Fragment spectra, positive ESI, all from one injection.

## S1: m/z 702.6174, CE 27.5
strong (>30%): 91.9481 91.9546 95.0859 [C7H11+] 147.1172 [C11H15+] 161.1329 [C12H17+] 175.1486 [C13H19+] 369.3531 [C27H45+] 381.3531 [C28H45+]
medium (5-30%): 69.0702 [C5H9+] 83.0860 [C6H11+] 109.1023 [C8H13+] 111.1173 [C8H15+] 125.1330 [C9H17+] 173.1331 [C13H17+] 203.1802 [C15H23+] 215.1806 [C16H23+] 229.1947 [C17H25+] 297.2599 [C22H33+]
ID: [M+NH4]+ of C48H76O2; a weak lead is SE 28:1/20:5, CCC=CCC=CCC=CCC=CCC=CCCCC(=O)OC1CCC2(C)C(=CCC3C2CCC2(C)C(C(C)CCC(C)C(C)C)CCC32)C1 or something close to it. This scan alone may not settle the call. Retention time: 1268 s.
Structure candidates for C48H76O2 [M+NH4]+, most likely first: SE 28:1/20:5, CCC=CCC=CCC=CCC=CCC=CCCCC(=O)OC1CCC2(C)C(=CCC3C2CCC2(C)C(C(C)CCC(C)C(C)C)CCC32)C1 (0.67); CCC=CCC=CCC=CCC=CCC=CCCC(=O)OC1CCC2(C)C(=CCC3C2CCC2(C)C(C(C)CCC(CC)C(C)C)CCC32)C1 (0.06); not listed (0.27)

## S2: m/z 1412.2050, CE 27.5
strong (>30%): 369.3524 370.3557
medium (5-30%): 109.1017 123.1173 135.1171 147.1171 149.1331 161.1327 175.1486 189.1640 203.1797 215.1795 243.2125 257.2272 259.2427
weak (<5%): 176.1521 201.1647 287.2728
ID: Low-mass fragments fit 149.1331 C11H17+, 147.1171 C11H15+, 135.1171 C10H15+, 123.1173 C9H15+, 109.1017 C8H13+. Formula: undetermined. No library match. Retention time: 1270 s.

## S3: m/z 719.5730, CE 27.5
strong (>30%): 351.2306 719.5777 [C49H76NaO2+ (precursor)]
medium (5-30%): 91.9514 369.3547 [C27H45+]
weak (<5%): 79.9526 95.0862 135.1178 147.1179 [C11H15+] 161.1332 351.1858
ID: Likely the lipid CE 22:6 (C49H76O2, [M+Na]+). Retention time: 1270 s.

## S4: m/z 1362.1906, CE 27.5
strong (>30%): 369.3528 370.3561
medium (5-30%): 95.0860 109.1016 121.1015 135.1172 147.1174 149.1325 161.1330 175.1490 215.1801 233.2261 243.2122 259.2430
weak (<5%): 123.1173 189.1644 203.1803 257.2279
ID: Low-mass fragments fit 161.1330 C12H17+, 147.1174 C11H15+, 135.1172 C10H15+, 121.1015 C9H13+, 109.1016 C8H13+, 95.0860 C7H11+. Formula: undetermined. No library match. Retention time: 1270 s.

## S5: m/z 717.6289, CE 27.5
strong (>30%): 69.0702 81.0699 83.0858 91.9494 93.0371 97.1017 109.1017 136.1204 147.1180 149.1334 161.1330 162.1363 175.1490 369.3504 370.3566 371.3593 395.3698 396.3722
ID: Low-mass fragments fit 161.1330 C12H17+, 149.1334 C11H17+, 147.1180 C11H15+, 109.1017 C8H13+, 97.1017 C7H13+, 83.0858 C6H11+, 81.0699 C6H9+, 69.0702 C5H9+. Formula: undetermined. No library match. Retention time: 1271 s.

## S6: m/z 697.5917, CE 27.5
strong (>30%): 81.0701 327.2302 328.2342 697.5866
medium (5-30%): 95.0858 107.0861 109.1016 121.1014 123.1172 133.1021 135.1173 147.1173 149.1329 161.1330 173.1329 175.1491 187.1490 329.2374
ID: Low-mass fragments fit 161.1330 C12H17+, 149.1329 C11H17+, 147.1173 C11H15+, 135.1173 C10H15+, 133.1021 C10H13+, 123.1172 C9H15+, 121.1014 C9H13+, 109.1016 C8H13+, 107.0861 C8H11+, 95.0858 C7H11+, 81.0701 C6H9+. Formula: undetermined. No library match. Retention time: 1271 s.

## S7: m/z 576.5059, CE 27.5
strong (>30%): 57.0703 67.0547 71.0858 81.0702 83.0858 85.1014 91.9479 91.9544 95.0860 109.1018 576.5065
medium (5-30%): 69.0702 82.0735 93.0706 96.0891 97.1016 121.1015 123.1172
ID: Low-mass fragments fit 123.1172 C9H15+, 121.1015 C9H13+, 109.1018 C8H13+, 97.1016 C7H13+, 95.0860 C7H11+, 93.0706 C7H9+, 85.1014 C6H13+, 83.0858 C6H11+, 81.0702 C6H9+, 71.0858 C5H11+, 69.0702 C5H9+, 67.0547 C5H7+, 57.0703 C4H9+. Formula: undetermined. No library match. Retention time: 1271 s.

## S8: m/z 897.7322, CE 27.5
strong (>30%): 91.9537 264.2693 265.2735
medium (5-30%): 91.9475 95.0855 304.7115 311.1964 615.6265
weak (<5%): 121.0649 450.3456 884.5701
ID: Tentative composition C55H102KO6+. Another ion of the same compound would help confirm this. Some main peaks are unassigned, so the spectrum may be mixed. Retention time: 1271 s.

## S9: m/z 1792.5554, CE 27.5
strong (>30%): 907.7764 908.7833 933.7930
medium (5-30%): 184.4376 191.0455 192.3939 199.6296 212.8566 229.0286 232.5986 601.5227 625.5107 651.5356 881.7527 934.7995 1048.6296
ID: Tentative composition C114H208NaO12+. Another ion of the same compound would help confirm this. Some main peaks are unassigned, so the spectrum may be mixed. Retention time: 1271 s.

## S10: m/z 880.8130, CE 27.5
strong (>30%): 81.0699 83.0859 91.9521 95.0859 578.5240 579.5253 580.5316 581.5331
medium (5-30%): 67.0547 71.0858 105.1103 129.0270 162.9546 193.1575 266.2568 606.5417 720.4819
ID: Low-mass fragments fit 95.0859 C7H11+, 83.0859 C6H11+, 81.0699 C6H9+, 71.0858 C5H11+, 67.0547 C5H7+. Formula: undetermined. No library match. Retention time: 1273 s.

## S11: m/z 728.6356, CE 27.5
strong (>30%): 91.9505 147.1174 [C11H15+] 161.1328 [C12H17+] 175.1482 [C13H19+] 383.3687 [C28H47+]
medium (5-30%): 57.0707 [C4H9+] 61.0632 61.9953 65.0545 71.0858 [C5H11+] 135.1170 [C10H15+] 149.1331 [C11H17+] 301.1027 443.3113 449.0638 549.5075 [C39H65O+] 555.8623 712.0862
ID: [M+NH4]+ of C50H78O2; a weak lead is CCC=CCC=CCC=CCC=CCC=CCCCCCC(=O)OC1CCC2(C)C(=CCC3C2CCC2(C)C(C(C)C=CC(C)C(C)C)CCC32)C1 or something close to it. Retention time: 1273 s.
Structure candidates for C50H78O2 [M+NH4]+, most likely first: CCC=CCC=CCC=CCC=CCC=CCCCCCC(=O)OC1CCC2(C)C(=CCC3C2CCC2(C)C(C(C)C=CC(C)C(C)C)CCC32)C1 (0.29); SE 28:1/22:6, CCC=CCC=CCC=CCC=CCC=CCC=CCCC(=O)OC1CCC2(C)C(=CCC3C2CCC2(C)C(C(C)CCC(C)C(C)C)CCC32)C1 (0.08); not listed (0.63)

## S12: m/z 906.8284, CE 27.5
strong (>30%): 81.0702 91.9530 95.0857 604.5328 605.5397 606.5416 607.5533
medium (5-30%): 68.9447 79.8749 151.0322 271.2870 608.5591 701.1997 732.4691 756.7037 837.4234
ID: Low-mass fragments fit 95.0857 C7H11+, 81.0702 C6H9+. Formula: undetermined. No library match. Retention time: 1273 s.

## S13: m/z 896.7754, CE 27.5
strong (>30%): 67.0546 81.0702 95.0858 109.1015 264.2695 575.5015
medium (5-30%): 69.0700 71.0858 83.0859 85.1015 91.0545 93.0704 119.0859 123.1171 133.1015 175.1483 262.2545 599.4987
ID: Low-mass fragments fit 133.1015 C10H13+, 123.1171 C9H15+, 119.0859 C9H11+, 109.1015 C8H13+, 95.0858 C7H11+, 93.0704 C7H9+, 91.0545 C7H7+, 85.1015 C6H13+, 83.0859 C6H11+, 81.0702 C6H9+, 71.0858 C5H11+, 69.0700 C5H9+, 67.0546 C5H7+. Formula: undetermined. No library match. The spectrum may be mixed. Retention time: 1274 s.

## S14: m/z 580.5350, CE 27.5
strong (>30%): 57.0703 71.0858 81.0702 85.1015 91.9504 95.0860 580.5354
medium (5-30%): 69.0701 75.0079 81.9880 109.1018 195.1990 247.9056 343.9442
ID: Tentative composition C37H71O4+. The selected precursor is its M+1 isotope peak. Retention time: 1274 s.

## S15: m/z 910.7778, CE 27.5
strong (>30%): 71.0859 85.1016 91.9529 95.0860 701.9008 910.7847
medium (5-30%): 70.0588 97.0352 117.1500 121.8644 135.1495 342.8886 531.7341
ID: Tentative composition C56H105NNaO6+. Another ion of the same compound would help confirm this. Some main peaks are unassigned, so the spectrum may be mixed. Retention time: 1274 s.

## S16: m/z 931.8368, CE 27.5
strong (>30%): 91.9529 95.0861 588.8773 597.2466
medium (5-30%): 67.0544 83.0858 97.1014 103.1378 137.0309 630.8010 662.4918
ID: Tentative composition C58H111N2O6+. Another ion of the same compound would help confirm this. Some main peaks are unassigned, so the spectrum may be mixed. Retention time: 1276 s.

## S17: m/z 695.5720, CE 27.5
strong (>30%): 327.2304 695.5774 [C47H76NaO2+ (precursor)]
medium (5-30%): 91.9517 147.1174 [C11H15+] 161.1335 [C12H17+] 369.3521
weak (<5%): 95.0859 109.1016 111.1180 121.1017 135.1174 149.1332 175.1490 327.2698 599.7089
ID: A weak lead: CE 20:4, C47H76O2, [M+Na]+. Retention time: 1276 s.

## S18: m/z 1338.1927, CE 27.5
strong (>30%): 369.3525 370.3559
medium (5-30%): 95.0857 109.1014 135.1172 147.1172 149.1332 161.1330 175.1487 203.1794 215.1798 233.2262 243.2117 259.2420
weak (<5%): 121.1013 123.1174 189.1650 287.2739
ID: Low-mass fragments fit 161.1330 C12H17+, 149.1332 C11H17+, 147.1172 C11H15+, 135.1172 C10H15+, 109.1014 C8H13+, 95.0857 C7H11+. Formula: undetermined. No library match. Retention time: 1276 s.

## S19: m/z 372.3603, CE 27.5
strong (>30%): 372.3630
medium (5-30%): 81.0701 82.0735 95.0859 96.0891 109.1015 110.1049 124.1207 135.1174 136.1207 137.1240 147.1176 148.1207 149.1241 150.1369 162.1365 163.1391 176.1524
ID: Low-mass fragments fit 147.1176 C11H15+, 135.1174 C10H15+, 109.1015 C8H13+, 95.0859 C7H11+, 81.0701 C6H9+. Formula: undetermined. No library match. Retention time: 1276 s.

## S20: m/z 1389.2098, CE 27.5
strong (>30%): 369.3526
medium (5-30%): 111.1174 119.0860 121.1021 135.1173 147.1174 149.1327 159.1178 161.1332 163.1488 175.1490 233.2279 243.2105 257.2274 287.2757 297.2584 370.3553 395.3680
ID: Low-mass fragments fit 163.1488 C12H19+, 161.1332 C12H17+, 159.1178 C12H15+, 147.1174 C11H15+, 135.1173 C10H15+, 121.1021 C9H13+, 119.0860 C9H11+, 111.1174 C8H15+. Formula: undetermined. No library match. Retention time: 1276 s.

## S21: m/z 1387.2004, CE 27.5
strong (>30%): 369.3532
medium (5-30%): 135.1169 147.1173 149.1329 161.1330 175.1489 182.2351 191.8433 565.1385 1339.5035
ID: Low-mass fragments fit 161.1330 C12H17+, 149.1329 C11H17+, 147.1173 C11H15+. Formula: undetermined. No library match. Retention time: 1276 s.

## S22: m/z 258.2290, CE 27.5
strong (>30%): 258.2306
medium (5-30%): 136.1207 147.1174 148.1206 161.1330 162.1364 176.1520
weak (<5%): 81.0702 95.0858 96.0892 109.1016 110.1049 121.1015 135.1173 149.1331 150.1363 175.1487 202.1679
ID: The ion is C19H29+. The selected precursor is its M+1 isotope peak. Retention time: 1277 s.

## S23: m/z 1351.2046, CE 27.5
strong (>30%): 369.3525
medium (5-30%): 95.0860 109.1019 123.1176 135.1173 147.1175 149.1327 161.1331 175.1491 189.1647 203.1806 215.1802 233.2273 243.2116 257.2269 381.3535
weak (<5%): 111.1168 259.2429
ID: Low-mass fragments fit 161.1331 C12H17+, 149.1327 C11H17+, 147.1175 C11H15+, 135.1173 C10H15+, 123.1176 C9H15+, 109.1019 C8H13+, 95.0860 C7H11+. Formula: undetermined. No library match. Retention time: 1278 s.

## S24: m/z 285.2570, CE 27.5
strong (>30%): 285.2585 [C21H33+ (precursor)]
medium (5-30%): 81.0701 [C6H9+] 95.0858 [C7H11+] 109.1015 [C8H13+] 121.1016 [C9H13+] 135.1173 [C10H15+] 145.1018 [C11H13+] 147.1175 [C11H15+] 149.1330 [C11H17+] 159.1175 [C12H15+] 161.1330 [C12H17+] 173.1331 [C13H17+] 175.1487 [C13H19+] 189.1643 [C14H21+ (C7H12 lost)] 203.1801 [C15H23+ (C6H10 lost)] 229.1958 [C17H25+ (C4H8 lost)]
weak (<5%): 123.1174 [C9H15+] 133.1017 [C10H13+]
ID: [M+H-2H2O]+ of C21H36O2; best candidate, uncertain: pregnanediol, CC(O)C1CCC2C3CCC4CC(O)CCC4(C)C3CCC12C. Retention time: 1279 s.
Structure candidates for C21H36O2 [M+H-2H2O]+, most likely first: pregnanediol, CC(O)C1CCC2C3CCC4CC(O)CCC4(C)C3CCC12C (0.52); not listed (0.48)

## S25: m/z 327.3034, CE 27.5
strong (>30%): 327.3056 [C24H39+ (precursor)]
medium (5-30%): 95.0859 [C7H11+] 107.0860 [C8H11+] 109.1017 [C8H13+] 119.0860 [C9H11+] 121.1017 [C9H13+] 133.1015 [C10H13+] 135.1171 [C10H15+] 145.1017 [C11H13+] 147.1174 [C11H15+] 159.1174 [C12H15+] 161.1330 [C12H17+] 173.1331 [C13H17+] 187.1487 [C14H19+] 201.1646 [C15H21+] 215.1802 [C16H23+]
weak (<5%): 81.0702 [C6H9+] 243.2112 [C18H27+ (C6H12 lost)]
ID: Tentative composition C24H39+. Retention time: 1279 s.

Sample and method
Species: Mus musculus
MS platform: Thermo Q Exactive Orbitrap
This injection: material: blood plasma; treatment: vehicle; medium: high-fat diet; sample source: Plasma; diet: HFD
Title: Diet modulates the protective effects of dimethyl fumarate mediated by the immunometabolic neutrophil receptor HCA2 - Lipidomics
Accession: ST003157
